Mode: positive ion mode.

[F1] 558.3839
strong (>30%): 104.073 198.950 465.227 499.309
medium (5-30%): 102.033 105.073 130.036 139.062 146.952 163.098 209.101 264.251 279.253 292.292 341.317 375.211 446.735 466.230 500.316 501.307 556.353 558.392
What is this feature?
Losses from the precursor: C3H9N to 499.309. Small ions: 102.033 C7H4N+. Formula: undetermined. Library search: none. Retention time: 362 s.

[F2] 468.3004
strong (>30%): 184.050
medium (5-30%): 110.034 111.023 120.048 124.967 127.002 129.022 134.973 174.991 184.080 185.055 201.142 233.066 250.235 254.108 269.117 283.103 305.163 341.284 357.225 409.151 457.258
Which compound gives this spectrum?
Small ions: 127.002 C5H3O4+, 110.034 C4H4N3O+. Formula: undetermined. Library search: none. Retention time: 288 s.

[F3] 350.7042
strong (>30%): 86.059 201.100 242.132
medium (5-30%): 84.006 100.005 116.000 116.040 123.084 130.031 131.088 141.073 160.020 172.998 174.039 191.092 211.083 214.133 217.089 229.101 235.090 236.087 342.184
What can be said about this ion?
Small ions: 86.059 C4H8NO+. Formula: undetermined. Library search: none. Retention time: 215 s.

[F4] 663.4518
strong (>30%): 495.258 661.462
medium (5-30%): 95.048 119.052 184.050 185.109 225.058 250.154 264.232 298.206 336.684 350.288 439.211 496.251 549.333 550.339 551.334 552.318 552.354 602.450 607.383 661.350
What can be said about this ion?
Best ion formula, uncertain: C42H64O4P+. This scan alone may not settle the call. Some main peaks are unassigned, so the spectrum may be mixed. Retention time: 395 s.

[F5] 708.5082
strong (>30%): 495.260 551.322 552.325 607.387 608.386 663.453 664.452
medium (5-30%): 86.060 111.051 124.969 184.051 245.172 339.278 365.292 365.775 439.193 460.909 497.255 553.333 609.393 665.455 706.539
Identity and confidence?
Losses from the precursor: C2H7N to 663.453. Small ions: 86.060 C4H8NO+. Formula candidates: C37H76NO7P2+ (score 0.21, explains 69%); C42H72NNaO4P+ (score 0.11, explains 69%). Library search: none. Retention time: 429 s.

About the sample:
Organism: Homo sapiens
Instrument: maXis
This injection: method: C18 reversed-phase, positive ESI, maXis qTOF; material: sputum
Data set: Cross Sectional CF Sputum Samples
MassIVE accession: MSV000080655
